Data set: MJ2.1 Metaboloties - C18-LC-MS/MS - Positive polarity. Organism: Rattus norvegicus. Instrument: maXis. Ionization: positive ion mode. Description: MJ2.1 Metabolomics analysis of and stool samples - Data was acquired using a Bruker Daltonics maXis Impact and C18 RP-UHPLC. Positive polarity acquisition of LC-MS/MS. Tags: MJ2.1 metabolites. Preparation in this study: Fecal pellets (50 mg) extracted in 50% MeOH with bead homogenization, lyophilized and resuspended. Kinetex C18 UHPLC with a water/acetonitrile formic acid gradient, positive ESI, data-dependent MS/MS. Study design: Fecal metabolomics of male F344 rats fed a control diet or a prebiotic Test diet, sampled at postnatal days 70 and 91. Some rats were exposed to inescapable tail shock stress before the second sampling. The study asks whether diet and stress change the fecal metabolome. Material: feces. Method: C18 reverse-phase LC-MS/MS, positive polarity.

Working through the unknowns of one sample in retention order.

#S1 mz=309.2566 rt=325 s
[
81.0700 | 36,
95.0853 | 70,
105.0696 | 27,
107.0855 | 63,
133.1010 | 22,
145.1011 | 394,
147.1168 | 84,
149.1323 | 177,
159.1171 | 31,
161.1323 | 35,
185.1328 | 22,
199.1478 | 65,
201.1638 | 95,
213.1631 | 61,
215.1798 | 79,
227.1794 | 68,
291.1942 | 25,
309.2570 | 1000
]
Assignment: Tentative composition C23H33+. This ion alone may not settle the call. (p = 0.73).
Peaks: 309.2570 precursor | 227.1794 C17H23+ | 215.1798 C16H23+ | 213.1631 C16H21+ | 201.1638 C15H21+ | 199.1478 C15H19+ | 185.1328 C14H17+ | 161.1323 C12H17+ | 159.1171 C12H15+ | 149.1323 C11H17+ | 147.1168 C11H15+ | 145.1011 C11H13+ | 133.1010 C10H13+ | 107.0855 C8H11+ | 105.0696 C8H9+ | 95.0853 C7H11+ | 81.0700 C6H9+

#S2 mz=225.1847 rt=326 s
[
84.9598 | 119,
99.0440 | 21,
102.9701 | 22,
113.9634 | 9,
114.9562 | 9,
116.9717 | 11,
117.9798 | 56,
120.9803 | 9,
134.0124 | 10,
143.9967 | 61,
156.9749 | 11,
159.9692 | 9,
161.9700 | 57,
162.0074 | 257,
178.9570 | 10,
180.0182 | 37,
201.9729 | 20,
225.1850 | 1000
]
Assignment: Tentative composition C14H25O2+. The call may need more than this one scan.

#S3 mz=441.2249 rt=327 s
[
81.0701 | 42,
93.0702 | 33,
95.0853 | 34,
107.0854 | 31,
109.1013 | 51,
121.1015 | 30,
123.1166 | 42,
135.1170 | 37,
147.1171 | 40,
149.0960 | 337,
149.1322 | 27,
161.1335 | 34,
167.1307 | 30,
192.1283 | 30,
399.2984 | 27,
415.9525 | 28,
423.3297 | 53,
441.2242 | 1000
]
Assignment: Ion C24H34NaO6+, likely [M+Na]+ of C24H34O6; structure open. (p = 0.83).
Peaks: 441.2242 precursor | 161.1335 C12H17+ | 149.1322 C11H17+ | 149.0960 C10H13O+ | 147.1171 C11H15+ | 135.1170 C10H15+ | 123.1166 C9H15+ | 121.1015 C9H13+ | 109.1013 C8H13+ | 107.0854 C8H11+ | 95.0853 C7H11+ | 93.0702 C7H9+ | 81.0701 C6H9+

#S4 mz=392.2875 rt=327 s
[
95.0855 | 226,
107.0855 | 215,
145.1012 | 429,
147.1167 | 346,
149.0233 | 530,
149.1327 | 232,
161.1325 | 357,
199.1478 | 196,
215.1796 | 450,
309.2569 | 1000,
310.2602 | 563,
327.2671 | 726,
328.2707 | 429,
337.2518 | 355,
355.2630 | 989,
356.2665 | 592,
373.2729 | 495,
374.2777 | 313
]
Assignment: [M+H]+ of C24H38O4; best candidate, uncertain: 12-Ketolithocholic acid, CC(CCC(=O)O)C1CCC2C3CCC4CC(O)CCC4(C)C3CC(=O)C12C. Class: Steroids and steroid derivatives. The selected precursor is its M+1 isotope peak. (p = 0.52)

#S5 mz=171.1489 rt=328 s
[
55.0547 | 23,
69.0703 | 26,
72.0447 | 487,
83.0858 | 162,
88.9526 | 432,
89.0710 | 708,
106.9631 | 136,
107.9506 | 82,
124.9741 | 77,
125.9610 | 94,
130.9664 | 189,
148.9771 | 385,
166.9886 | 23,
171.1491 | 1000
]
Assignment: The ion is C9H19N2O+.

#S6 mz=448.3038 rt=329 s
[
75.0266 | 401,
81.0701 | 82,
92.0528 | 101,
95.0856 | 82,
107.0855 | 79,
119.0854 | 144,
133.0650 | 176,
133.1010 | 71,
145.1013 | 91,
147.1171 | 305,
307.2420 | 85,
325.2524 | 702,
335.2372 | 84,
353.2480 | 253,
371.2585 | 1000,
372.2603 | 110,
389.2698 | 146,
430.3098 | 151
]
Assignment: Ion C26H42NO5+, likely [M+NH4]+ of C26H38O5; structure open. Class: Steroids and steroid derivatives. (p = 0.85).
Peaks: 389.2698 C24H37O4+ | 371.2585 C24H35O3+ | 353.2480 C24H33O2+ | 335.2372 C24H31O+ | 325.2524 C23H33O+ | 307.2420 C23H31+ | 147.1171 C11H15+ | 145.1013 C11H13+ | 133.1010 C10H13+ | 133.0650 C9H9O+ | 119.0854 C9H11+ | 107.0855 C8H11+ | 95.0856 C7H11+ | 81.0701 C6H9+

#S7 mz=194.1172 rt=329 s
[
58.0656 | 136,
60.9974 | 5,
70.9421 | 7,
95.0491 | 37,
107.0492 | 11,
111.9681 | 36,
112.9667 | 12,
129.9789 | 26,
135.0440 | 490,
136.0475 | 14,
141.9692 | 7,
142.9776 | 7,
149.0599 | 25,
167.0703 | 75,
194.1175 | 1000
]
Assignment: [M]+ of C11H16NO2; best candidate, uncertain: (4-carboxyphenyl)methyl-trimethylazanium, C[N+](C)(C)Cc1ccc(C(=O)O)cc1. (p = 0.56).
Structure candidates for C11H16NO2 [M]+, most likely first: (4-carboxyphenyl)methyl-trimethylazanium, C[N+](C)(C)Cc1ccc(C(=O)O)cc1 0.56 | (3-carboxyphenyl)methyl-trimethylazanium, C[N+](C)(C)Cc1cccc(C(=O)O)c1 0.06 | not listed 0.38
Peaks: 194.1175 precursor | 149.0599 C9H9O2+ | 135.0440 C8H7O2+ | 95.0491 C6H7O+ | 58.0656 C3H8N+

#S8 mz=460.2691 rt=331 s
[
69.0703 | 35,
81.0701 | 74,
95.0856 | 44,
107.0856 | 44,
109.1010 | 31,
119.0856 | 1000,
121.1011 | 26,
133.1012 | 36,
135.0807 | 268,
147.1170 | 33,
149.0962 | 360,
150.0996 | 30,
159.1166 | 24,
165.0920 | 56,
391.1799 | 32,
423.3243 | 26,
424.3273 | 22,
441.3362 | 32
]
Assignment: Ion C26H38NO6+, likely [M+NH4]+ of C26H34O6; structure open. (p = 0.71).
Peaks: 165.0920 C10H13O2+ | 149.0962 C10H13O+ | 135.0807 C9H11O+ | 119.0856 C9H11+ | 107.0856 C8H11+ | 95.0856 C7H11+ | 81.0701 C6H9+

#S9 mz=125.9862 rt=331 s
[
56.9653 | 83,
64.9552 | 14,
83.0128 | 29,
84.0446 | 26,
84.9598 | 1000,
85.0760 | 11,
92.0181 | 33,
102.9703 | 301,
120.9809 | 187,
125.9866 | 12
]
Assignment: Likely calcium adduct ion: CaC3H4NO2+. (p = 0.65)

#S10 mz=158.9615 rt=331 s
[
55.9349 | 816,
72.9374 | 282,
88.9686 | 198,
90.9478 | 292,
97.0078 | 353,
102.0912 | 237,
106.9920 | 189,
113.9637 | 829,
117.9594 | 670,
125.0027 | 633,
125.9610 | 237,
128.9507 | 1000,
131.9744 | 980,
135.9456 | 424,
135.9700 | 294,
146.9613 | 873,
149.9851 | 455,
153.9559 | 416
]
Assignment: Likely inorganic or metal-containing ion. (p = 0.80)

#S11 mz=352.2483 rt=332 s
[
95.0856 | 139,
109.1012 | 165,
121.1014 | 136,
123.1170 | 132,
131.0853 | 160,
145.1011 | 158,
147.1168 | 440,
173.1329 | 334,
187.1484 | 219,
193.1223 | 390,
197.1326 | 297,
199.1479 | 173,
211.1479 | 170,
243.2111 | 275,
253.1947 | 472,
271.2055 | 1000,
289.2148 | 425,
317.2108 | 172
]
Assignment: Tentative composition C20H34NO4+. (p = 0.74).
Peaks: 317.2108 C20H29O3+ | 271.2055 C19H27O+ | 253.1947 C19H25+ | 243.2111 C18H27+ | 193.1223 C12H17O2+ | 187.1484 C14H19+ | 173.1329 C13H17+ | 147.1168 C11H15+ | 145.1011 C11H13+ | 131.0853 C10H11+ | 123.1170 C9H15+ | 121.1014 C9H13+ | 109.1012 C8H13+ | 95.0856 C7H11+

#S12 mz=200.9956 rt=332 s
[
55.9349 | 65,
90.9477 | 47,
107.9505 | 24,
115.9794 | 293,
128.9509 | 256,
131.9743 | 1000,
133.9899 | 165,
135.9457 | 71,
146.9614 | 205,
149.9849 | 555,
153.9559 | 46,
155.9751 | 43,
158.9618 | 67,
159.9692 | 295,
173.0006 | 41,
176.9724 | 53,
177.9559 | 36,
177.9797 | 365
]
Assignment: Likely inorganic or metal-containing ion. (p = 0.80)

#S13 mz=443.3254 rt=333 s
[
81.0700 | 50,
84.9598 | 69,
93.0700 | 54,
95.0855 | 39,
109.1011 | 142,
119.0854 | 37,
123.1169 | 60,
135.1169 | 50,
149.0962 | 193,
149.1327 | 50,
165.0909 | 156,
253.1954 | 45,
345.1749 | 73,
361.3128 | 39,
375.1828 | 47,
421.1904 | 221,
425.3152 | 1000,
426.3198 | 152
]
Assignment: Mass differences fit H2O to 425.3152. Ranked ion formulas (unconfirmed): C27H43N2O3+ 0.88. The first would be C27H42N2O3 as [M+H]+. Under C27H43N2O3+: fragments: 425.3152 C27H41N2O2+, 253.1954 C19H25+, 165.0909 C10H13O2+, 149.1327 C11H17+, 149.0962 C10H13O+, 135.1169 C10H15+, 123.1169 C9H15+, 109.1011 C8H13+, 93.0700 C7H9+, 81.0700 C6H9+. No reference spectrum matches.

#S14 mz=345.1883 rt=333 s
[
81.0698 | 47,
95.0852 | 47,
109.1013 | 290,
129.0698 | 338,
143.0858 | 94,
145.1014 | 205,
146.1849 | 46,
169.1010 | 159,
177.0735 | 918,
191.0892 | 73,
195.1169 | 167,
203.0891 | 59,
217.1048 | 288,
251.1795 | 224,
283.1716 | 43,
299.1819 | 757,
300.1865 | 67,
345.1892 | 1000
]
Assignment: Ion C21H29O2S+, likely [M+H]+ of C21H28O2S; structure open. Class: Prenol lipids. (p = 0.88).
Peaks: 345.1892 precursor | 299.1819 C20H27S+ | 251.1795 C19H23+ | 217.1048 C14H17S+ | 203.0891 C13H15S+ | 195.1169 C15H15+ | 191.0892 C12H15S+ | 177.0735 C11H13S+ | 169.1010 C13H13+ | 145.1014 C11H13+ | 143.0858 C11H11+ | 129.0698 C10H9+ | 109.1013 C8H13+ | 95.0852 C7H11+ | 81.0698 C6H9+

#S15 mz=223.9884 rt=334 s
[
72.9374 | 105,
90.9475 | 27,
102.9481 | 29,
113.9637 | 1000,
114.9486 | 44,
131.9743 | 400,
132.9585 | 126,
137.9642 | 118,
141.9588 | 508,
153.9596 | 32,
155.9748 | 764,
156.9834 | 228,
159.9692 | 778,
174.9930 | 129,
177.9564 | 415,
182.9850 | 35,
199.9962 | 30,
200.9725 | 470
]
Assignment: Likely inorganic or metal-containing ion. (p = 0.80)

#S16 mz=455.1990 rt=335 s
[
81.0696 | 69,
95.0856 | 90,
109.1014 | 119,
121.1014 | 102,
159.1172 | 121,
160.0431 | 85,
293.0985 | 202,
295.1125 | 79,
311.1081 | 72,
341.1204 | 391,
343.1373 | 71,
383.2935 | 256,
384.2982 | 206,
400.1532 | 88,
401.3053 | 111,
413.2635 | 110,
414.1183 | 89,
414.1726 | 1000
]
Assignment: Small ions: 159.1172 C12H15+, 121.1014 C9H13+, 109.1014 C8H13+, 95.0856 C7H11+, 81.0696 C6H9+. Ranked ion formulas (unconfirmed): C25H31N2O4S+ 0.14. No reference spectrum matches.

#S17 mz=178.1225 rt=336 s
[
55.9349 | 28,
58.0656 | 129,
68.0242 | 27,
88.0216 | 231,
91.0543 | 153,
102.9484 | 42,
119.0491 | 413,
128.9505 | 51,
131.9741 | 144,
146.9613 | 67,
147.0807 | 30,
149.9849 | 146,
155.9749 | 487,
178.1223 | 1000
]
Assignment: The ion is C11H16NO+.

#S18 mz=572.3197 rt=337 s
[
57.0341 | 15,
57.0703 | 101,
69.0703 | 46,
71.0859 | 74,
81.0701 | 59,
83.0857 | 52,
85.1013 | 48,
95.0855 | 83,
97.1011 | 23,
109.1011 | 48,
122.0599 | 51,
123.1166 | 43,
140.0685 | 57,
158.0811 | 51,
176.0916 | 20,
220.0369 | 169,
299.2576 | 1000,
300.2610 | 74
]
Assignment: Tentative composition C30H47NNaO8+. This ion alone may not settle the call. (p = 0.55).
Peaks: 299.2576 C18H35O3+ | 158.0811 C7H12NO3+ | 140.0685 C5H11NNaO2+ | 123.1166 C9H15+ | 122.0599 C7H8NO+ | 109.1011 C8H13+ | 95.0855 C7H11+ | 85.1013 C6H13+ | 83.0857 C6H11+ | 81.0701 C6H9+ | 71.0859 C5H11+ | 69.0703 C5H9+ | 57.0703 C4H9+

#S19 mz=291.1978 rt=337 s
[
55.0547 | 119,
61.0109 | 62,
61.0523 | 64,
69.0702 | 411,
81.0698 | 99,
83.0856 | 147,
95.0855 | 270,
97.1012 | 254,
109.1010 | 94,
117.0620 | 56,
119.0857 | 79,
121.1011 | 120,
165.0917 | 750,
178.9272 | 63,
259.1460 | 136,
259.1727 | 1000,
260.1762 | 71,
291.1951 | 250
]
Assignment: Mass differences fit CH4O to 259.1727. Small ions: 165.0917 C10H13O2+, 97.1012 C7H13+, 83.0856 C6H11+, 81.0698 C6H9+, 69.0702 C5H9+, 55.0547 C4H7+. Formula: undetermined. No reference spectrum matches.

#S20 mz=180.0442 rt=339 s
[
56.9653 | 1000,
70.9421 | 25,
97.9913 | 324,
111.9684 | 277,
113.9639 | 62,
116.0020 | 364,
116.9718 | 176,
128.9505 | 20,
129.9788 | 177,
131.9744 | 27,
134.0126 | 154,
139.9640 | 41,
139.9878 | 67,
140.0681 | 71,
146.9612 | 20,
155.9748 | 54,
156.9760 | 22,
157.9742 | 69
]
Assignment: Likely calcium adduct ion: CaC6H10N3O+. (p = 0.52)

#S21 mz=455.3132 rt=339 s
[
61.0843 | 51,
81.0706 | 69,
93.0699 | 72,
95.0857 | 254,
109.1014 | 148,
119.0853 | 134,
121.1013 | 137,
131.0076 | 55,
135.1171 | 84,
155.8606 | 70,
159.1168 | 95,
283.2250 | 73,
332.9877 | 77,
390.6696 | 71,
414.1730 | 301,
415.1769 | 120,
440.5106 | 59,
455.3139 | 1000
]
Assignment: Tentative composition C27H44NaO4+. This scan alone may not settle the call. (p = 0.83).
Peaks: 455.3139 precursor | 283.2250 C15H32NaO3+ | 159.1168 C12H15+ | 135.1171 C10H15+ | 121.1013 C9H13+ | 119.0853 C9H11+ | 109.1014 C8H13+ | 95.0857 C7H11+ | 93.0699 C7H9+ | 81.0706 C6H9+

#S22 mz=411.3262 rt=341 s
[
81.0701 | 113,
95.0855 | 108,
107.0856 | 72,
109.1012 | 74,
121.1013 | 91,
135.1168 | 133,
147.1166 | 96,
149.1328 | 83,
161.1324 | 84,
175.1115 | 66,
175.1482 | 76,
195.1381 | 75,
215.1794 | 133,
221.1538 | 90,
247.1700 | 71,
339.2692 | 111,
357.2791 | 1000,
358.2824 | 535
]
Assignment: The ion is C28H43O2+. This scan alone may not settle the call. (p = 0.92).
Structure candidates for C28H42O2 [M+H]+, most likely first: beta-Tocotrienol, CC(C)=CCCC(C)=CCCC(C)=CCCC1(C)CCc2c(C)c(O)cc(C)c2O1 0.06 | gamma-Tocotrienol, CC(C)=CCCC(C)=CCCC(C)=CCCC1(C)CCc2cc(O)c(C)c(C)c2O1 0.05 | calicoferol D, CC(=CCC(C)C)C(C)C1CCC2C(CCc3cc(O)ccc3C)C(=O)CCC12C 0.03 | not listed 0.86
Peaks: 357.2791 C24H37O2+ | 339.2692 C24H35O+ | 247.1700 C16H23O2+ | 221.1538 C14H21O2+ | 215.1794 C16H23+ | 195.1381 C12H19O2+ | 175.1482 C13H19+ | 175.1115 C12H15O+ | 161.1324 C12H17+ | 149.1328 C11H17+ | 147.1166 C11H15+ | 135.1168 C10H15+ | 121.1013 C9H13+ | 109.1012 C8H13+ | 107.0856 C8H11+ | 95.0855 C7H11+ | 81.0701 C6H9+

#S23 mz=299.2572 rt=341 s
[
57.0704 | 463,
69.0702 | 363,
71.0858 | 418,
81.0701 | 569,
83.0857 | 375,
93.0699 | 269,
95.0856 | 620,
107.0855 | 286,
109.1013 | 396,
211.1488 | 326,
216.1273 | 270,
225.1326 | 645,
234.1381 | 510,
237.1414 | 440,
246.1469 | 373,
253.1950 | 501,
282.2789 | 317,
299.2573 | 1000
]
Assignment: Tentative composition C18H35O3+. (p = 0.70).
Peaks: 299.2573 precursor | 109.1013 C8H13+ | 107.0855 C8H11+ | 95.0856 C7H11+ | 93.0699 C7H9+ | 83.0857 C6H11+ | 81.0701 C6H9+ | 71.0858 C5H11+ | 69.0702 C5H9+ | 57.0704 C4H9+

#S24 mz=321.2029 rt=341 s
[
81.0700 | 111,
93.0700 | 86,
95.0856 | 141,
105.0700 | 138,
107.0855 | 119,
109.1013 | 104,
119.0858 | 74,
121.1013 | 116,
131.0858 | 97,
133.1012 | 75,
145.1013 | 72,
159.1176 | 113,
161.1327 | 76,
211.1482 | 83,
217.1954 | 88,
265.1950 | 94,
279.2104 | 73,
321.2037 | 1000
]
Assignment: Tentative composition C17H30NaO4+. This ion alone may not settle the call. (p = 0.70).
Peaks: 321.2037 precursor | 217.1954 C16H25+ | 211.1482 C16H19+ | 161.1327 C12H17+ | 159.1176 C12H15+ | 145.1013 C11H13+ | 133.1012 C10H13+ | 131.0858 C10H11+ | 121.1013 C9H13+ | 119.0858 C9H11+ | 109.1013 C8H13+ | 107.0855 C8H11+ | 105.0700 C8H9+ | 95.0856 C7H11+ | 93.0700 C7H9+ | 81.0700 C6H9+

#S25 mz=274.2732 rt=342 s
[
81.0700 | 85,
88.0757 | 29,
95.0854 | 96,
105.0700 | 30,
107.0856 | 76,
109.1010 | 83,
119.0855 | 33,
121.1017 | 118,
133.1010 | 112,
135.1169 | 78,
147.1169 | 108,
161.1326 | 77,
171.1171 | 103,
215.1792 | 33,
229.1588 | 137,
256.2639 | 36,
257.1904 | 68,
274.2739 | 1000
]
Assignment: Tentative composition C16H36NO2+.
